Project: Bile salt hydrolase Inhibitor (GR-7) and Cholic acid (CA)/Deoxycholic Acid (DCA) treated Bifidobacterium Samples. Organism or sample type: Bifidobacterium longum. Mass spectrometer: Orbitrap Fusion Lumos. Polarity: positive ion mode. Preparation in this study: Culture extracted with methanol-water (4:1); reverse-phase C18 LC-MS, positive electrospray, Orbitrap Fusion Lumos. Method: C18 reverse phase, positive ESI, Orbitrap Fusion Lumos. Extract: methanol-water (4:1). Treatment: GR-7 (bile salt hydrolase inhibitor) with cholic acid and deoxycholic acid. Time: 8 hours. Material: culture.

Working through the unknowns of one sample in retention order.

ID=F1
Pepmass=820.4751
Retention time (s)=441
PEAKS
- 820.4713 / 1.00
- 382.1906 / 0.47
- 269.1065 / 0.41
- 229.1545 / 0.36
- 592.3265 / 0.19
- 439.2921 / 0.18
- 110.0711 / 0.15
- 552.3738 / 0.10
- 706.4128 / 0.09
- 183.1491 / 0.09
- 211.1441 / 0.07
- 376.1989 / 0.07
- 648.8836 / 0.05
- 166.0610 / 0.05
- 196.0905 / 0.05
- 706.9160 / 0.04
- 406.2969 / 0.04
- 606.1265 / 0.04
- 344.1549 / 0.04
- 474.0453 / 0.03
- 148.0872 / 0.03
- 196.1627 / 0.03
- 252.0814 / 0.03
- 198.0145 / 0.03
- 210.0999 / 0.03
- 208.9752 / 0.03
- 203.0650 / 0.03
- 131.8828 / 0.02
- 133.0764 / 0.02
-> Fragments with one fitting formula: 148.0872 C8H10N3+, 110.0711 C5H8N3+. Commonly read as 110.0711 (histidine immonium), though other structures fit. No formula scored well. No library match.

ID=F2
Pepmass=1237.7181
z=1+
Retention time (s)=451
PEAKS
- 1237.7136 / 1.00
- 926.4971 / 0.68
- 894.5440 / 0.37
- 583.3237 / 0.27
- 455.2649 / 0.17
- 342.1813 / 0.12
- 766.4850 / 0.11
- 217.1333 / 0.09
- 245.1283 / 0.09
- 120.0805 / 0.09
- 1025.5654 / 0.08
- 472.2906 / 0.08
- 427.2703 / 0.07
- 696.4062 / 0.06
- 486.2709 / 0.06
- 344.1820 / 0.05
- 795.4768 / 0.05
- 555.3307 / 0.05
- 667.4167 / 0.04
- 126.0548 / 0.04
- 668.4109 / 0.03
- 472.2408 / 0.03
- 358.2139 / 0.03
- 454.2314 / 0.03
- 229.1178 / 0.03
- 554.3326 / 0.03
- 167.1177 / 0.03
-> Fragments with one fitting formula: 126.0548 C6H8NO2+, 120.0805 C8H10N+. No formula scored well. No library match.

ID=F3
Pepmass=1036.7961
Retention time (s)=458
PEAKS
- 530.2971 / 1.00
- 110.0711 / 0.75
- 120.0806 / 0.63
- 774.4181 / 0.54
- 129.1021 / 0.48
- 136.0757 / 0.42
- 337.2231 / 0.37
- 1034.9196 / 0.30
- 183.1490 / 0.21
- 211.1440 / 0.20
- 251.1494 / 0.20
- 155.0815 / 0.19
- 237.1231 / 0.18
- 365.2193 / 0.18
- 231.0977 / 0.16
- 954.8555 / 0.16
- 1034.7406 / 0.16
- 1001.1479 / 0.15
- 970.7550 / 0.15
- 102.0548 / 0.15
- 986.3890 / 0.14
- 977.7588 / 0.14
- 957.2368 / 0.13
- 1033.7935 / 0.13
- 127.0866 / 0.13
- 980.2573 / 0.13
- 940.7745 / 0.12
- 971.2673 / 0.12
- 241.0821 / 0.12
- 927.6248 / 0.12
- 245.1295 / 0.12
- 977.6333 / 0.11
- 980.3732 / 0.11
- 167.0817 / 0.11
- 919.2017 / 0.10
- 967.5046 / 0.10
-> Fragments with one fitting formula: 167.0817 C8H11N2O2+, 155.0815 C7H11N2O2+, 136.0757 C8H10NO+, 129.1021 C6H13N2O+, 127.0866 C6H11N2O+, 120.0806 C8H10N+, 110.0711 C5H8N3+, 102.0548 C4H8NO2+. Commonly read as 136.0757 (tyrosine immonium), 120.0806 (phenylalanine immonium), 110.0711 (histidine immonium), though other structures fit. No formula scored well. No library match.

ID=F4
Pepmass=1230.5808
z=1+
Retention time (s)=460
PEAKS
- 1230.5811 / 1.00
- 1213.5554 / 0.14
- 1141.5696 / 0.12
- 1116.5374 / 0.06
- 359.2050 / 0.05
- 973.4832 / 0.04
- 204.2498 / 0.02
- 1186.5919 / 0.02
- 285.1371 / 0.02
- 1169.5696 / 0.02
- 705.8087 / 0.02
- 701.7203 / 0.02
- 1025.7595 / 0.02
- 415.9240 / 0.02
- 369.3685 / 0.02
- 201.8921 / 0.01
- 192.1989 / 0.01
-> Losses from the precursor: NH3 to 1213.5554, CO2 to 1186.5919. No formula scored well. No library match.

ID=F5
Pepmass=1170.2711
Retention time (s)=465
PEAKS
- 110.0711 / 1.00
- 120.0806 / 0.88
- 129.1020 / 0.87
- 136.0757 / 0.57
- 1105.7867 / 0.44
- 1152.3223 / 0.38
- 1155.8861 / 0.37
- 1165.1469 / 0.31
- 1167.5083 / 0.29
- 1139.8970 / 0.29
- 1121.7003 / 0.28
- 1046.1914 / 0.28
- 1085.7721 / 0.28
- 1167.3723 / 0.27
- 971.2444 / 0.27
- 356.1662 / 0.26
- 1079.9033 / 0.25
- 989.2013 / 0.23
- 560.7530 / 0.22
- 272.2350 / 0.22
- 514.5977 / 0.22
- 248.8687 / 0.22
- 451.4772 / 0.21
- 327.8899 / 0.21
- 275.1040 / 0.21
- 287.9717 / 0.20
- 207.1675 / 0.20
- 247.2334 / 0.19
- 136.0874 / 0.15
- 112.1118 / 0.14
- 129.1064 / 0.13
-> Fragments with one fitting formula: 136.0757 C8H10NO+, 129.1020 C6H13N2O+, 120.0806 C8H10N+, 112.1118 C7H14N+, 110.0711 C5H8N3+. Commonly read as 136.0757 (tyrosine immonium), 120.0806 (phenylalanine immonium), 110.0711 (histidine immonium), though other structures fit. No formula scored well. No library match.

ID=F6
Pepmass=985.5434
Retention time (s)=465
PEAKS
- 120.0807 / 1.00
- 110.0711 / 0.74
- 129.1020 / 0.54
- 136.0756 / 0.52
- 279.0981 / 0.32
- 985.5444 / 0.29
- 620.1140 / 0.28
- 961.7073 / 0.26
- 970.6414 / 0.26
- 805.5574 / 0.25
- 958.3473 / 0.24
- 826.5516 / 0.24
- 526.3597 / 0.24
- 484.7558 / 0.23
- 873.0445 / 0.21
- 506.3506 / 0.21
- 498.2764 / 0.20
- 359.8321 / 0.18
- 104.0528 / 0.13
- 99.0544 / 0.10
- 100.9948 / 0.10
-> Fragments with one fitting formula: 136.0756 C8H10NO+, 129.1020 C6H13N2O+, 120.0807 C8H10N+, 110.0711 C5H8N3+. Commonly read as 136.0756 (tyrosine immonium), 120.0807 (phenylalanine immonium), 110.0711 (histidine immonium), though other structures fit. No formula scored well. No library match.

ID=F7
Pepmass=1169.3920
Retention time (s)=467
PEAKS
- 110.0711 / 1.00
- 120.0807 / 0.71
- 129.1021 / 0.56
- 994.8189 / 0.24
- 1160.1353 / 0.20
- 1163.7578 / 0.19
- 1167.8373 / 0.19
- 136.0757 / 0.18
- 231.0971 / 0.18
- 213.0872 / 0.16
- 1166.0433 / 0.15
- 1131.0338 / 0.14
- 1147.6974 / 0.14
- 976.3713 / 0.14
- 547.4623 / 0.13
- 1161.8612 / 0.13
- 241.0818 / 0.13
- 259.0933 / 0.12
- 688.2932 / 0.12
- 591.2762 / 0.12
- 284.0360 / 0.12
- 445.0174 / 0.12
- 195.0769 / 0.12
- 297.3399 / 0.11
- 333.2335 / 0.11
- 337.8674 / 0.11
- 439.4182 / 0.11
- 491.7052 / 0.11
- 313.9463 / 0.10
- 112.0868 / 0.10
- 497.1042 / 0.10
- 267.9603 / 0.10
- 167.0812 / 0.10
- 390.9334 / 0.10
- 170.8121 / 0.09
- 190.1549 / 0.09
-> Fragments with one fitting formula: 167.0812 C8H11N2O2+, 136.0757 C8H10NO+, 129.1021 C6H13N2O+, 120.0807 C8H10N+, 112.0868 C5H10N3+, 110.0711 C5H8N3+. Commonly read as 136.0757 (tyrosine immonium), 120.0807 (phenylalanine immonium), 110.0711 (histidine immonium), though other structures fit. No formula scored well. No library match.

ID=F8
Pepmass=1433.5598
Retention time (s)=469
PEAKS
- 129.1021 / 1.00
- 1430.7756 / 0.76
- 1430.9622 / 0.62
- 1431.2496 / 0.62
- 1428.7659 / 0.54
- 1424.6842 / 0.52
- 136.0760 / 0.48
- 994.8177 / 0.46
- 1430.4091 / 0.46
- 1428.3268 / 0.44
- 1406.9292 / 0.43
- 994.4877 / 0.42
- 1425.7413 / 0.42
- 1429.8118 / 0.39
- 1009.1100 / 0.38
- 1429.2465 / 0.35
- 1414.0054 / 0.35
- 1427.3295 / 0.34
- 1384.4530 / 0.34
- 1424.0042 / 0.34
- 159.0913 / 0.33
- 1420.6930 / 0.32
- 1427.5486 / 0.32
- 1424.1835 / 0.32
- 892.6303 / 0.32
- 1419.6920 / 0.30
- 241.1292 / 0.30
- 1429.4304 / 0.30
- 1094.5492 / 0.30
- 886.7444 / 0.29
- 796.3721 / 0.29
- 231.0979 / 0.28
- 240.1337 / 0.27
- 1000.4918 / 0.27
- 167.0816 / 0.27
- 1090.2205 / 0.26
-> Fragments with one fitting formula: 167.0816 C8H11N2O2+, 159.0913 C10H11N2+, 136.0760 C8H10NO+, 129.1021 C6H13N2O+. Commonly read as 159.0913 (tryptophan immonium), 136.0760 (tyrosine immonium), though other structures fit. No formula scored well. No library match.

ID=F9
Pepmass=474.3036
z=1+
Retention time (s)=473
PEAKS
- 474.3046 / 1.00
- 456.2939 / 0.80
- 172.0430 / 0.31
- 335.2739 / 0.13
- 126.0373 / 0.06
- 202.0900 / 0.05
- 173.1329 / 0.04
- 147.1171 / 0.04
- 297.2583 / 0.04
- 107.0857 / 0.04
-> Ion formula probably C28H44NO3S+. This ion alone may not settle the call.
Assigned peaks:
107.0857 C8H11+
126.0373 C6H8NS+
147.1171 C11H15+
172.0430 C7H10NO2S+
173.1329 C13H17+
202.0900 C9H16NO2S+
297.2583 C22H33+ loss of C6H11NO3S
335.2739 C25H35+ loss of C3H9NO3S
456.2939 C28H42NO2S+ loss of H2O
474.3046 precursor

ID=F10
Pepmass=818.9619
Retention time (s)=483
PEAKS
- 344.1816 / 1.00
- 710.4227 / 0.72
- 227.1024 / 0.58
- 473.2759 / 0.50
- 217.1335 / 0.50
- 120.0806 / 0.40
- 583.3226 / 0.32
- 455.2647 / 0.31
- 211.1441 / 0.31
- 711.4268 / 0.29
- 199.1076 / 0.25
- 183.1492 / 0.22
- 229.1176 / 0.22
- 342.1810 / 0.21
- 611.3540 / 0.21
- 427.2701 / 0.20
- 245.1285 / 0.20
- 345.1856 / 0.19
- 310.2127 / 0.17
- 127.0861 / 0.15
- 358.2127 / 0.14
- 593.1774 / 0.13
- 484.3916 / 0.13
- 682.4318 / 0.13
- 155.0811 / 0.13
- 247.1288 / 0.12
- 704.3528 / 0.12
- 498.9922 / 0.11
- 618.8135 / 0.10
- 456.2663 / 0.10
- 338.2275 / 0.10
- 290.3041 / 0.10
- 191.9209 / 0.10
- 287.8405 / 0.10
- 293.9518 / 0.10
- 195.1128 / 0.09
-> Fragments with one fitting formula: 155.0811 C7H11N2O2+, 127.0861 C6H11N2O+, 120.0806 C8H10N+. Commonly read as 120.0806 (phenylalanine immonium), though other structures fit. No formula scored well. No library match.

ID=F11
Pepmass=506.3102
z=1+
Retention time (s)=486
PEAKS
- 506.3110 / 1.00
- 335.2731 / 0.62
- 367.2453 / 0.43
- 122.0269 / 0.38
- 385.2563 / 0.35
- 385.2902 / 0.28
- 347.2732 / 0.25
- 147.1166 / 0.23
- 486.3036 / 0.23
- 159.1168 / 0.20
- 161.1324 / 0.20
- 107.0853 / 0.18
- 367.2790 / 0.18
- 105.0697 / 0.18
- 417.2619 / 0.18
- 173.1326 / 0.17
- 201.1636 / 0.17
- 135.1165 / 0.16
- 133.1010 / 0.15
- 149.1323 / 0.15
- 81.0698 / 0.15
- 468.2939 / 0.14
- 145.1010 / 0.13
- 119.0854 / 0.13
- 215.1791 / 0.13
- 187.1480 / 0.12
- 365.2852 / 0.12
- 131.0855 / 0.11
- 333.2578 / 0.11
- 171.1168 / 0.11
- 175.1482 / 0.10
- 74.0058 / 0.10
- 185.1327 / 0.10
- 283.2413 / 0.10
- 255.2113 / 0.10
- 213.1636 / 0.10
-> Losses from the precursor: HF to 486.3036. Fragments with one fitting formula: 173.1326 C13H17+, 171.1168 C13H15+, 161.1324 C12H17+, 159.1168 C12H15+, 149.1323 C11H17+, 147.1166 C11H15+, 145.1010 C11H13+, 135.1165 C10H15+, 133.1010 C10H13+, 131.0855 C10H11+, 119.0854 C9H11+, 107.0853 C8H11+, 105.0697 C8H9+, 81.0698 C6H9+. No formula scored well. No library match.

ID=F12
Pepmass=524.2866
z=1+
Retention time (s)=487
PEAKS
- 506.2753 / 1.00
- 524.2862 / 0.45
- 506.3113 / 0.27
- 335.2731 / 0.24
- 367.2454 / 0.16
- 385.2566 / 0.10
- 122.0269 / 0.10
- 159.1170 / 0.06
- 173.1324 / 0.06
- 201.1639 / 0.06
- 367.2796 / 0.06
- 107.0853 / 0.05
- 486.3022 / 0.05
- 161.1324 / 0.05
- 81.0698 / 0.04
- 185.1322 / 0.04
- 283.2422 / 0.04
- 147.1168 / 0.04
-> Losses from the precursor: H2O to 506.2753. Fragments with one fitting formula: 173.1324 C13H17+, 161.1324 C12H17+, 159.1170 C12H15+, 107.0853 C8H11+. Ranked ion formulas (unconfirmed): C22H47NNaO9S+ (score 0.25, explains 84%); C28H46NO4S2+ (score 0.18, explains 84%). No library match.

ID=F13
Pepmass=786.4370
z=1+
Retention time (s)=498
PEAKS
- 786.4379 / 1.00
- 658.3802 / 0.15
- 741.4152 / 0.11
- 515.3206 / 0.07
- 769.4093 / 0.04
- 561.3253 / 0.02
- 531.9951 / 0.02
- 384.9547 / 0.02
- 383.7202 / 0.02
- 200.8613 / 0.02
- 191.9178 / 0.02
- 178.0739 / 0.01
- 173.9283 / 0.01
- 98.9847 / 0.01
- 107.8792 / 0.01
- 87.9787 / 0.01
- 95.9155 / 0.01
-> Losses from the precursor: NH3 to 769.4093, CH3NO to 741.4152. No formula scored well. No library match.

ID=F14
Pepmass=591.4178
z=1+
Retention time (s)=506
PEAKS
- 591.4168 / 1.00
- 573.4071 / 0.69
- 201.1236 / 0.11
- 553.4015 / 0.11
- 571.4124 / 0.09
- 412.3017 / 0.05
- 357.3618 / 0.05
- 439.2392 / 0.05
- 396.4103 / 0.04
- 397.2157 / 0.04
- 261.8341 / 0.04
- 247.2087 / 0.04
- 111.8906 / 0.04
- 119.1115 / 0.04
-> Losses from the precursor: H2O to 573.4071, HF to 571.4124. No formula scored well. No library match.

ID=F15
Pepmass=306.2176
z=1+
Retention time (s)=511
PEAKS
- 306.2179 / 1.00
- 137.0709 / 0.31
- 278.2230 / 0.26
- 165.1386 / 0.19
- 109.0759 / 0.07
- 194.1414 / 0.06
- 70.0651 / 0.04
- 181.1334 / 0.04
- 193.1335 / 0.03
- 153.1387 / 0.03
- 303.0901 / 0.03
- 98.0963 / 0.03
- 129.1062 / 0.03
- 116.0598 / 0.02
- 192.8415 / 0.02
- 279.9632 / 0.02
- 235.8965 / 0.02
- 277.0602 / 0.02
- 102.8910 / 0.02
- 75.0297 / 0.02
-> Ion formula probably C17H28N3O2+.
Assigned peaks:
70.0651 C4H8N+
98.0963 C6H12N+
109.0759 C6H9N2+ loss of C11H19NO2
137.0709 C7H9N2O+ loss of C10H19NO
153.1387 C9H17N2+ loss of C8H11NO2
165.1386 C10H17N2+ loss of C7H11NO2
181.1334 C10H17N2O+ loss of C7H11NO
193.1335 C11H17N2O+ loss of C6H11NO
194.1414 C11H18N2O+•
278.2230 C16H28N3O+ loss of CO
306.2179 precursor

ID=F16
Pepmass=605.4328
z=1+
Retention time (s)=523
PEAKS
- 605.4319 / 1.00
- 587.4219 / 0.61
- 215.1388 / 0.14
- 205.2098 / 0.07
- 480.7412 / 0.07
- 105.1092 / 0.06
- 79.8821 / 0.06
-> Losses from the precursor: H2O to 587.4219. Ranked ion formulas (unconfirmed): C38H57N2O4+ (score 0.16, explains 53%). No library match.
